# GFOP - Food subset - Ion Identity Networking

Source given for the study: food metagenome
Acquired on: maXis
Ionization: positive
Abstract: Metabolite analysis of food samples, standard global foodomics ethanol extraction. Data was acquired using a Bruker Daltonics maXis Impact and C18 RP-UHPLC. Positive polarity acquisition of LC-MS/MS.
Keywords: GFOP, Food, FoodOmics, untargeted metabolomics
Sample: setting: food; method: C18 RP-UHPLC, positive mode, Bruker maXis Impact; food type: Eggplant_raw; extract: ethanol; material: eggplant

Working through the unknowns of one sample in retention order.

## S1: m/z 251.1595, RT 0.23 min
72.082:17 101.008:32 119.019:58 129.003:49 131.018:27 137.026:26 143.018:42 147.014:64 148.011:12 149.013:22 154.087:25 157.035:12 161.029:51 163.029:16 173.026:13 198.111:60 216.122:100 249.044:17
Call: The ion is C10H23N2O5+. This scan alone may not settle the call. Some main peaks are unassigned, so the spectrum may be mixed.

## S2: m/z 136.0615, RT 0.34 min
91.054:51 92.025:12[C4H2N3+ (loss of CH4N2)] 92.052:5 94.041:11[C4H4N3+ (loss of CH2N2)] 94.065:14 103.054:4 105.045:10 107.049:34 109.051:5[C4H5N4+ (loss of HCN)] 110.060:6 117.055:5 119.035:100[C5H3N4+ (loss of NH3)] 120.038:5 136.061:55[precursor]
Call: The ion is C5H6N5+. Class: Imidazopyrimidines. This scan alone may not settle the call. Estimated probability 0.98.

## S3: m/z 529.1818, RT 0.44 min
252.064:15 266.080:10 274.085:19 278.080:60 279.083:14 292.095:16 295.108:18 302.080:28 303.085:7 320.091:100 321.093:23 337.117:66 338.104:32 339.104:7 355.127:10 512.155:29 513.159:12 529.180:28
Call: Candidate ion formulas, none certain: C26H29N2O10+, score 0.41. Mass differences fit NH3 to 512.155.

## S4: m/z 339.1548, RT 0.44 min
160.075:100[C10H10NO+] 161.078:10 174.077:6[C7H12NO4+] 180.087:69[C6H14NO5+] 181.091:4 201.102:5[C12H13N2O+]
Call: Tentative composition C16H23N2O6+. This ion alone may not settle the call. Estimated probability 0.61.

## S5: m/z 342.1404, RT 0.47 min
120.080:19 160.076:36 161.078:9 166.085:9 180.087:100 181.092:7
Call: Mass differences fit C6H10O5 to 180.087.

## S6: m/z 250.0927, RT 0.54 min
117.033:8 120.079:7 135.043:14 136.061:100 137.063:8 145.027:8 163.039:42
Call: No confident match or formula.

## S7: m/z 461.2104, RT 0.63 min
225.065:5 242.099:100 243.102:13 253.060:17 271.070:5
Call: Likely pantothenic acid, CC(C)(CO)C(O)C(=O)NCCC(=O)O (C9H17NO5, [2M+Na]+). Class: Organooxygen compounds. This ion alone may not settle the call. Estimated probability 0.88.

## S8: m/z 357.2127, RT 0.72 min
70.067:17[C4H8N+] 115.084:17 143.079:5 183.029:5 215.138:100[C10H19N2O3+] 216.146:8
Call: [M+H]+ of C16H28N4O5; a weak lead is CC(N)C(=O)NC(C)C(=O)N1CCCC1C(=O)NC(C(=O)O)C(C)C or something close to it. Class: Polypeptides. Estimated probability 0.66.
Ranked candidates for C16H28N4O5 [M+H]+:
  CC(N)C(=O)NC(C)C(=O)N1CCCC1C(=O)NC(C(=O)O)C(C)C, p=66%
  not listed, p=34%

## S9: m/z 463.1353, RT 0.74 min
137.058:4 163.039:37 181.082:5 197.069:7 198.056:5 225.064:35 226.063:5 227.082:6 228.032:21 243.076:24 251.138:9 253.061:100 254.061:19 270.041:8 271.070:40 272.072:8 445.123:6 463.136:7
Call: Candidate ion formulas, none certain: C21H23N2O10+, score 0.46.

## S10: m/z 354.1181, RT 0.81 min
134.059:14[C8H8NO+] 144.043:4[C9H6NO+] 145.027:5[C9H5O2+] 162.054:100[C9H8NO2+] 163.039:14[C9H7O3+] 163.054:9[C13H7+] 180.065:16[C9H10NO3+] 215.138:10
Call: [M+H]+ of C16H19NO8; a weak lead is Nc1ccc(C=CC(=O)OC2CC(O)(C(=O)O)CC(O)C2O)cc1O or something close to it. Class: Organooxygen compounds. Estimated probability 0.52.
Ranked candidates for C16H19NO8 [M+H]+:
  Nc1cc(C=CC(=O)OC2CC(O)(C(=O)O)CC(O)C2O)ccc1O, p=28%
  Nc1ccc(C=CC(=O)OC2CC(O)(C(=O)O)CC(O)C2O)cc1O, p=28%
  not listed, p=44%

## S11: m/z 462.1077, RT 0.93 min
110.027:9[C2H8NO2S+] 136.063:18 163.038:100[C9H7O3+] 164.045:9 165.047:8 181.083:8 188.069:18[C11H10NO2+] 205.098:8 228.032:61[C9H10NO4S+] 229.034:8 270.042:21[C11H12NO5S+] 285.098:15 287.070:8[C16H15O3S+] 288.051:11[C11H14NO6S+] 444.094:9[C18H22NO10S+ (loss of H2O)] 445.099:8 459.148:16 462.101:9[precursor]
Call: Likely formula C18H23NO11S ([M+H]+, ion C18H24NO11S+). Estimated probability 0.87.

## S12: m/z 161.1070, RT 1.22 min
115.054:14[C9H7+ (loss of CH6N2)] 117.068:18 143.072:37 144.080:100[C10H10N+ (loss of NH3)] 145.083:8 155.060:13
Call: Likely Tryptamine, NCCc1c[nH]c2ccccc12 (C10H12N2, [M+H]+). Class: Indoles and derivatives. Estimated probability 0.83.
Ranked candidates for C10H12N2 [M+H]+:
  Tryptamine, NCCc1c[nH]c2ccccc12, p=83%
  not listed, p=17%

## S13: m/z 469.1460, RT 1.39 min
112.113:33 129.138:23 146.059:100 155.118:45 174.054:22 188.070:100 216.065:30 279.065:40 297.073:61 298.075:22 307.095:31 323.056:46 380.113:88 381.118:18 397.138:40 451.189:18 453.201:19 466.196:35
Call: Candidate ion formulas, none certain: C20H25N2O11+, score 0.14. Mass differences fit C6H10O5 to 307.095. Fragments with one fitting formula: 129.138 C7H17N2+, 112.113 C7H14N+.

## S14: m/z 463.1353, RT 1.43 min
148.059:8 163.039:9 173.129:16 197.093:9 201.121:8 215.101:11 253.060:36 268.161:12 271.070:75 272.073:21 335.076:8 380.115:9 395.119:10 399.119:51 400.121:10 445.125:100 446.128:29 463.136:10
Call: Candidate ion formulas, none certain: C21H23N2O10+, score 0.59. Top candidate: [M+H]+ of C21H22N2O10. Under C21H23N2O10+: fragments: 445.125 C21H21N2O9+, 399.119 C20H19N2O7+, 335.076 C16H15O8+, 271.070 C14H11N2O4+, 253.060 C14H9N2O3+, 215.101 C9H15N2O4+, 201.121 C9H17N2O3+, 197.093 C9H13N2O3+, 163.039 C9H7O3+, 148.059 C5H10NO4+. Mass differences fit H2O to 445.125, CH2O2 + H2O to 399.119.

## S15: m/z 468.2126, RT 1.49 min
112.113:7[C7H14N+] 129.139:17[C7H17N2+] 150.056:12[C8H8NO2+] 155.118:21[C8H15N2O+] 203.033:7[C11H7O4+] 251.067:10 279.065:28[C17H11O4+] 295.060:20[C17H11O5+] 297.076:38[C17H13O5+] 323.054:31[C18H11O6+] 380.113:36[C21H18NO6+ (loss of C4H12N2)] 381.115:10 395.126:14[C21H19N2O6+ (loss of C4H11N)] 397.139:18[C21H21N2O6+ (loss of C4H9N)] 449.179:6 451.187:15[C25H27N2O6+ (loss of NH3)] 466.196:24 468.212:100[precursor]
Call: Tentative composition C25H30N3O6+. Estimated probability 0.68.
Ranked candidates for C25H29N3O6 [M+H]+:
  NCCCCNCCCNC(=O)C(=C1OC(=O)C(c2ccc(O)cc2)=C1O)c1ccc(O)cc1 (in silico), p=13%
  not listed, p=87%
